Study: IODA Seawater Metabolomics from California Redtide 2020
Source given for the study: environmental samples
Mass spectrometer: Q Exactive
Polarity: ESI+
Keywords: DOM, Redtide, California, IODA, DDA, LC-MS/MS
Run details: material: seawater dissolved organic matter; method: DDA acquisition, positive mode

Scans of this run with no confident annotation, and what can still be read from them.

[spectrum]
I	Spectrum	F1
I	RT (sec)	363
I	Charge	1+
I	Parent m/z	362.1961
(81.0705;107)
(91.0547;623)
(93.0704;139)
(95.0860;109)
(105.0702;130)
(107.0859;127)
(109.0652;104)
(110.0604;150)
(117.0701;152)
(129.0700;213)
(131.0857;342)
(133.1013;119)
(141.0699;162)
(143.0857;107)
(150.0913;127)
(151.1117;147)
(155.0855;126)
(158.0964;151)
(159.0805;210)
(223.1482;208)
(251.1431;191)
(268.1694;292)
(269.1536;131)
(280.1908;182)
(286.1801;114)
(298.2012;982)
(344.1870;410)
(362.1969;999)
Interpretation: Ion formula C20H28NO5+; adduct and structure open. Estimated probability 1.00.
Annotated peaks: m/z 362.1969 C20H28NO5+ precursor | m/z 344.1870 C20H26NO4+ | m/z 286.1801 C18H24NO2+ | m/z 280.1908 C16H26NO3+ | m/z 269.1536 C18H21O2+ | m/z 268.1694 C18H22NO+ | m/z 251.1431 C18H19O+ | m/z 223.1482 C17H19+ | m/z 159.0805 C11H11O+ | m/z 158.0964 C11H12N+ | m/z 155.0855 C12H11+ | m/z 151.1117 C10H15O+ | m/z 150.0913 C9H12NO+ | m/z 143.0857 C11H11+ | m/z 141.0699 C11H9+ | m/z 129.0700 C10H9+ | m/z 117.0701 C9H9+ | m/z 110.0604 C6H8NO+ | m/z 109.0652 C7H9O+ | m/z 107.0859 C8H11+ | m/z 105.0702 C8H9+ | m/z 95.0860 C7H11+ | m/z 93.0704 C7H9+ | m/z 91.0547 C7H7+ | m/z 81.0705 C6H9+

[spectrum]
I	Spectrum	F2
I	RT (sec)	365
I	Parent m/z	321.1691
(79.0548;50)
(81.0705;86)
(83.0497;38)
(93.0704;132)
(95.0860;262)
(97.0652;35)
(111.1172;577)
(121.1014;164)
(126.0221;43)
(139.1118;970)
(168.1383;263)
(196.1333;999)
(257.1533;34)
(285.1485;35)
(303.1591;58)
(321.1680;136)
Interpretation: Ion formula C18H25O5+; adduct and structure open. A better scan would help confirm this. Estimated probability 0.95.
Annotated peaks: m/z 321.1680 C18H25O5+ precursor | m/z 303.1591 C18H23O4+ | m/z 139.1118 C9H15O+ | m/z 111.1172 C8H15+ | m/z 95.0860 C7H11+ | m/z 93.0704 C7H9+ | m/z 81.0705 C6H9+ | m/z 79.0548 C6H7+

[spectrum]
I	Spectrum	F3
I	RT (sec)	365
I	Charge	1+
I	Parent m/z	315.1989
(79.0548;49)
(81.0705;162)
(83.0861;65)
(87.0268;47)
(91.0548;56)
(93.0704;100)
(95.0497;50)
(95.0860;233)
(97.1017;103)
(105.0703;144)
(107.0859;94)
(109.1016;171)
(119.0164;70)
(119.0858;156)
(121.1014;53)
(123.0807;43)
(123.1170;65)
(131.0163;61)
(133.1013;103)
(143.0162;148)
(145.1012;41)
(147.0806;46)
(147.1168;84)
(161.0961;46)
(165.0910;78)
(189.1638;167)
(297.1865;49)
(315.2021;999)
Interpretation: Candidate ion formulas, none certain: C17H31O3S+ 0.63. If C17H31O3S+: peaks explained: 189.1638 C14H21+, 165.0910 C10H13O2+, 161.0961 C11H13O+, 147.1168 C11H15+, 147.0806 C10H11O+, 143.0162 C6H7O2S+, 131.0163 C5H7O2S+, 123.1170 C9H15+, 123.0807 C8H11O+, 119.0858 C9H11+, 119.0164 C4H7O2S+, 109.1016 C8H13+, 107.0859 C8H11+, 105.0703 C8H9+, 97.1017 C7H13+, 95.0860 C7H11+, 95.0497 C6H7O+, 93.0704 C7H9+, 91.0548 C7H7+, 87.0268 C4H7S+, 83.0861 C6H11+, 81.0705 C6H9+, 79.0548 C6H7+. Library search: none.

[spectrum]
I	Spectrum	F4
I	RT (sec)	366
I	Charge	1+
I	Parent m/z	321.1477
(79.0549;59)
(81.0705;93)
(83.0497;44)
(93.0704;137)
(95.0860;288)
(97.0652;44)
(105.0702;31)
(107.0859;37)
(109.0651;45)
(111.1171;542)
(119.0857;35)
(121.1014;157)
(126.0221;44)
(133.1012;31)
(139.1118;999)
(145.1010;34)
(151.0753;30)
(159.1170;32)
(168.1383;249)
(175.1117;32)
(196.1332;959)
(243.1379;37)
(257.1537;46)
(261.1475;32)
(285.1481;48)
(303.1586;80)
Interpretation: Ion formula probably C13H25N2O5S+. Estimated probability 0.56.
Candidates for C13H24N2O5S [M+H]+, with the chance of each: CCCCCCC=CC(=O)NCC(=O)NCCS(=O)(=O)O (in silico) (0.14) | none of these (0.86)
Annotated peaks: m/z 196.1332 C11H18NO2+ | m/z 168.1383 C10H18NO+ | m/z 139.1118 C9H15O+ | m/z 126.0221 C2H8NO3S+ | m/z 111.1171 C8H15+ | m/z 109.0651 C7H9O+ | m/z 97.0652 C6H9O+ | m/z 95.0860 C7H11+ | m/z 93.0704 C7H9+ | m/z 83.0497 C5H7O+ | m/z 81.0705 C6H9+ | m/z 79.0549 C6H7+

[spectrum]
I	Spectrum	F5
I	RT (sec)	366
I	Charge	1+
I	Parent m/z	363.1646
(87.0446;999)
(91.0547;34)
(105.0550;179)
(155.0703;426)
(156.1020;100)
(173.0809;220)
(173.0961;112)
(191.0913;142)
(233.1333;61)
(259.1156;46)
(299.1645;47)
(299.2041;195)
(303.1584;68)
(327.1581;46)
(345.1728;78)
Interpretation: Likely CC(O)CC(=O)OC(C)CC(=O)OC(C)CC(=O)OC(C)CC(=O)O (C16H26O9, [M+H]+). Class: Carboxylic acids and derivatives. Estimated probability 0.71.
Candidates for C16H26O9 [M+H]+, with the chance of each: CC(O)CC(=O)OC(C)CC(=O)OC(C)CC(=O)OC(C)CC(=O)O (0.71) | none of these (0.29)
Annotated peaks: m/z 191.0913 C8H15O5+ | m/z 173.0961 C12H13O+ | m/z 173.0809 C8H13O4+ | m/z 155.0703 C8H11O3+ | m/z 105.0550 C4H9O3+ | m/z 87.0446 C4H7O2+

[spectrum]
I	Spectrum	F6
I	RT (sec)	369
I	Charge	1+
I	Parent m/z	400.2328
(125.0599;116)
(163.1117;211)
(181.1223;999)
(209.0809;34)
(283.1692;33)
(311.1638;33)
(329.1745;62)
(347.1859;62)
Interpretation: Ion C20H34NO7+, likely [M+NH4]+ of C20H30O7; structure open. A better scan would help confirm this. Estimated probability 0.83.
Annotated peaks: m/z 347.1859 C20H27O5+ | m/z 329.1745 C20H25O4+ | m/z 181.1223 C11H17O2+ | m/z 163.1117 C11H15O+ | m/z 125.0599 C7H9O2+

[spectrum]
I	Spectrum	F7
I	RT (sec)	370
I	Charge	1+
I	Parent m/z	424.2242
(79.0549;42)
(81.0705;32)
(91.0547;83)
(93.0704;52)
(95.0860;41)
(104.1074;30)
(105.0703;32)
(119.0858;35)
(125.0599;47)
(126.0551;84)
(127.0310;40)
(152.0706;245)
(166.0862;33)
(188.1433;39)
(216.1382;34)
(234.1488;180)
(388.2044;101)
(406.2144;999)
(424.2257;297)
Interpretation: Ion C23H35ClNO4+, likely [M+H]+ of C23H34ClNO4; structure open. Estimated probability 0.89.
Annotated peaks: m/z 424.2257 C23H35ClNO4+ precursor | m/z 406.2144 C23H33ClNO3+ | m/z 388.2044 C23H31ClNO2+ | m/z 234.1488 C14H20NO2+ | m/z 152.0706 C8H10NO2+ | m/z 127.0310 C7H8Cl+ | m/z 126.0551 C6H8NO2+ | m/z 125.0599 C7H9O2+ | m/z 95.0860 C7H11+ | m/z 93.0704 C7H9+ | m/z 91.0547 C7H7+ | m/z 79.0549 C6H7+

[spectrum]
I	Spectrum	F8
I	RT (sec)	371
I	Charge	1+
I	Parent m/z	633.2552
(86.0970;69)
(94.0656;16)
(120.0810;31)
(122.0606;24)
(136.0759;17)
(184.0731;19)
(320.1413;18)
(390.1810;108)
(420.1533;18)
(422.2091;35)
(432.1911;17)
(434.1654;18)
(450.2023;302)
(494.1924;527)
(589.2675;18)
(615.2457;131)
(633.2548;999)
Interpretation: Ion formula probably C33H37N4O9+. Estimated probability 0.79.
Annotated peaks: m/z 633.2548 C33H37N4O9+ precursor | m/z 615.2457 C33H35N4O8+ | m/z 494.1924 C26H28N3O7+ | m/z 450.2023 C25H28N3O5+ | m/z 390.1810 C23H24N3O3+ | m/z 122.0606 C7H8NO+ | m/z 120.0810 C8H10N+ | m/z 86.0970 C5H12N+

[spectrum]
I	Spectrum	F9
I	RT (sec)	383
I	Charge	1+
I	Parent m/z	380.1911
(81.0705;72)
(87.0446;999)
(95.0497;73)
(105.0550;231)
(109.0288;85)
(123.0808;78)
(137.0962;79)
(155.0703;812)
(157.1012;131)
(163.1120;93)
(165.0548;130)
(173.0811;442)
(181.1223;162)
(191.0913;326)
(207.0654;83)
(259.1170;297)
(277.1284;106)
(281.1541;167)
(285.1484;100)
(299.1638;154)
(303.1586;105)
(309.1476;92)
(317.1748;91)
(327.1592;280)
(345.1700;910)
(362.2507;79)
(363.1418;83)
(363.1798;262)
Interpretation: [M+NH4]+ of C16H26O9; best candidate, uncertain: CC(O)CC(=O)OC(C)CC(=O)OC(C)CC(=O)OC(C)CC(=O)O. Class: Carboxylic acids and derivatives. Estimated probability 0.65.
Candidates for C16H26O9 [M+NH4]+, with the chance of each: CC(O)CC(=O)OC(C)CC(=O)OC(C)CC(=O)OC(C)CC(=O)O (0.65) | none of these (0.35)
Annotated peaks: m/z 277.1284 C12H21O7+ | m/z 259.1170 C12H19O6+ | m/z 207.0654 C11H11O4+ | m/z 191.0913 C8H15O5+ | m/z 181.1223 C11H17O2+ | m/z 173.0811 C8H13O4+ | m/z 165.0548 C9H9O3+ | m/z 163.1120 C11H15O+ | m/z 157.1012 C12H13+ | m/z 155.0703 C8H11O3+ | m/z 137.0962 C9H13O+ | m/z 123.0808 C8H11O+ | m/z 109.0288 C6H5O2+ | m/z 105.0550 C4H9O3+ | m/z 95.0497 C6H7O+ | m/z 87.0446 C4H7O2+ | m/z 81.0705 C6H9+

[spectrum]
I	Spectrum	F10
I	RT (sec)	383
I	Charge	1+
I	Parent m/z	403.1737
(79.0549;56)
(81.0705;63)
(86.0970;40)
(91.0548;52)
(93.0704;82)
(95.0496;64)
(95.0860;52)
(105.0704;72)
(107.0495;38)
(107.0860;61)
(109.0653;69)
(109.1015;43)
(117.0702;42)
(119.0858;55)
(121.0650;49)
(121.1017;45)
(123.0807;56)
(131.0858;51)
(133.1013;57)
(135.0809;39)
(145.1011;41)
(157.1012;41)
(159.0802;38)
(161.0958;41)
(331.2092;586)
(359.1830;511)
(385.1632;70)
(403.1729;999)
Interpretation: Ion C20H28NaO7+, likely [M+Na]+ of C20H28O7; structure open. Estimated probability 0.79.
Annotated peaks: m/z 403.1729 C20H28NaO7+ precursor | m/z 385.1632 C20H26NaO6+ | m/z 359.1830 C19H28NaO5+ | m/z 161.0958 C11H13O+ | m/z 159.0802 C11H11O+ | m/z 157.1012 C12H13+ | m/z 135.0809 C9H11O+ | m/z 123.0807 C8H11O+ | m/z 121.0650 C8H9O+ | m/z 119.0858 C9H11+ | m/z 117.0702 C9H9+ | m/z 109.1015 C8H13+ | m/z 109.0653 C7H9O+ | m/z 107.0860 C8H11+ | m/z 107.0495 C7H7O+ | m/z 105.0704 C8H9+ | m/z 95.0860 C7H11+ | m/z 95.0496 C6H7O+ | m/z 93.0704 C7H9+ | m/z 91.0548 C7H7+ | m/z 81.0705 C6H9+ | m/z 79.0549 C6H7+

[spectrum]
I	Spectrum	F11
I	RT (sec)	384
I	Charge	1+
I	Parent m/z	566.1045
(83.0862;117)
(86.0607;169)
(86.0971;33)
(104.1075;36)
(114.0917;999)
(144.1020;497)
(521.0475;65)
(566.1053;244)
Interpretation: By mass alone: 144.1020 C7H14NO2+, 114.0917 C6H12NO+, 86.0607 C4H8NO+, 83.0862 C6H11+. Formula: undetermined. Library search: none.

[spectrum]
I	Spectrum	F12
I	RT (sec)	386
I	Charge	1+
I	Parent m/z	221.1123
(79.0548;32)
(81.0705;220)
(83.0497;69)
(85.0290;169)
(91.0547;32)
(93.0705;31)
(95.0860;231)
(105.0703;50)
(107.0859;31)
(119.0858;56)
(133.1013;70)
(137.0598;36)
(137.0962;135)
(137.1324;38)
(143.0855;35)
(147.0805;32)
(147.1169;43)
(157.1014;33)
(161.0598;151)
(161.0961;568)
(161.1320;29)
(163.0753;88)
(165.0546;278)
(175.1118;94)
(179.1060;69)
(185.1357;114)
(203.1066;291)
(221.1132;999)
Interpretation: Losses from the precursor: HCl to 185.1357. By mass alone: 157.1014 C12H13+, 147.1169 C11H15+, 143.0855 C11H11+, 119.0858 C9H11+, 107.0859 C8H11+, 105.0703 C8H9+, 95.0860 C7H11+, 93.0705 C7H9+, 91.0547 C7H7+, 85.0290 C4H5O2+, 83.0497 C5H7O+, 81.0705 C6H9+, 79.0548 C6H7+. Formula: undetermined. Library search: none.

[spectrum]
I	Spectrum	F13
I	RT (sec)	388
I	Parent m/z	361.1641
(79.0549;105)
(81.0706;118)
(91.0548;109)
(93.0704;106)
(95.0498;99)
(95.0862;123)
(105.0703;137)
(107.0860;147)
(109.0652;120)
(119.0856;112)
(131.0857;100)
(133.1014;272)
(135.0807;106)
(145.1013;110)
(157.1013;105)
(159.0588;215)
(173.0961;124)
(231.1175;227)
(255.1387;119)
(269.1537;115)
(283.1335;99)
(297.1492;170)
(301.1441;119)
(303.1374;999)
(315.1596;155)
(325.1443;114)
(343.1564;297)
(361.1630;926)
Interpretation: Ion C20H25O6+, likely [M+H]+ of C20H24O6; structure open. Estimated probability 0.78.
Candidates for C20H24O6 [M+H]+, with the chance of each: Triptolide, CC(C)C12OC1C1OC13C1(C)CCC4=C(COC4=O)C1CC1OC13C2O (0.24) | none of these (0.76)
Annotated peaks: m/z 361.1630 C20H25O6+ precursor | m/z 325.1443 C20H21O4+ | m/z 315.1596 C19H23O4+ | m/z 301.1441 C18H21O4+ | m/z 297.1492 C19H21O3+ | m/z 283.1335 C18H19O3+ | m/z 269.1537 C18H21O2+ | m/z 255.1387 C17H19O2+ | m/z 231.1175 C18H15+ | m/z 173.0961 C12H13O+ | m/z 157.1013 C12H13+ | m/z 135.0807 C9H11O+ | m/z 119.0856 C9H11+ | m/z 109.0652 C7H9O+ | m/z 107.0860 C8H11+ | m/z 105.0703 C8H9+ | m/z 95.0862 C7H11+ | m/z 95.0498 C6H7O+ | m/z 93.0704 C7H9+ | m/z 91.0548 C7H7+ | m/z 81.0706 C6H9+ | m/z 79.0549 C6H7+

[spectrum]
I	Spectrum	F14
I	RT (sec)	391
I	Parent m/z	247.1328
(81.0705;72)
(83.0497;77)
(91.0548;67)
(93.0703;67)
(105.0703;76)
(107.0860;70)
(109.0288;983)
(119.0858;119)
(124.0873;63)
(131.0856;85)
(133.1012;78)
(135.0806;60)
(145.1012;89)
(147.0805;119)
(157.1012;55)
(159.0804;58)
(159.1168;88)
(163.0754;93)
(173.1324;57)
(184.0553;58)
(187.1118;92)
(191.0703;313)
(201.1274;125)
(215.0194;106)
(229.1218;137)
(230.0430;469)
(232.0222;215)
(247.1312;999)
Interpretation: Losses from the precursor: H2O to 229.1218, CH2O2 to 201.1274, C4H8 to 191.0703. By mass alone: 173.1324 C13H17+, 159.1168 C12H15+, 157.1012 C12H13+, 135.0806 C9H11O+, 124.0873 C6H10N3+, 119.0858 C9H11+, 109.0288 C6H5O2+, 107.0860 C8H11+, 105.0703 C8H9+, 93.0703 C7H9+, 91.0548 C7H7+, 83.0497 C5H7O+, 81.0705 C6H9+. Formula: undetermined. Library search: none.

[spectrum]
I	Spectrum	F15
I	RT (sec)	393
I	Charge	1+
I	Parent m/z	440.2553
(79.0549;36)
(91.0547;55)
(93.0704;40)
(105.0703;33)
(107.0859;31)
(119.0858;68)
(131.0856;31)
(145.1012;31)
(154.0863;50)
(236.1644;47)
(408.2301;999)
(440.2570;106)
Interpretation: Losses from the precursor: CH4O to 408.2301. Candidate ion formulas, none certain: C23H39NO5P+ 0.51. Top candidate: [M+H]+ of C23H38NO5P. If C23H39NO5P+: peaks explained: 408.2301 C22H35NO4P+, 236.1644 C14H22NO2+, 154.0863 C8H12NO2+, 119.0858 C9H11+, 91.0547 C7H7+. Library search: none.
